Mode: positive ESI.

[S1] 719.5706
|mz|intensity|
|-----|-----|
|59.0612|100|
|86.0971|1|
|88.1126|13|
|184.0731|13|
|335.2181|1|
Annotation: Low-mass fragments fit 88.1126 C5H14N+, 59.0612 C2H7N2+. Tentative formulas, best first: C39H80N2O7P+ 0.20. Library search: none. Retention time: 9.9 min.

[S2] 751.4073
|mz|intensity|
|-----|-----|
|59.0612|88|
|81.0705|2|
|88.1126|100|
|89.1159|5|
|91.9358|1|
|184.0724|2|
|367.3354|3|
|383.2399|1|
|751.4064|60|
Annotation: Low-mass fragments fit 88.1126 C5H14N+, 59.0612 C2H7N2+. Formula: undetermined. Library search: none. Retention time: 10.0 min.

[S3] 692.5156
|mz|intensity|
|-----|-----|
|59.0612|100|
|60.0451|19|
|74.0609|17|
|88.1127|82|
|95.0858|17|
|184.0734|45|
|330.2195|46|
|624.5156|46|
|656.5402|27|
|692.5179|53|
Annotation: Precursor loses HCl to 656.5402. Low-mass fragments fit 95.0858 C7H11+, 88.1127 C5H14N+, 74.0609 C3H8NO+, 60.0451 C2H6NO+, 59.0612 C2H7N2+. Formula: undetermined. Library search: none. Retention time: 10.0 min.

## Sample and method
Source: Homo sapiens
Material: plasma
Extract: chloroform/methanol (2:1)
Title: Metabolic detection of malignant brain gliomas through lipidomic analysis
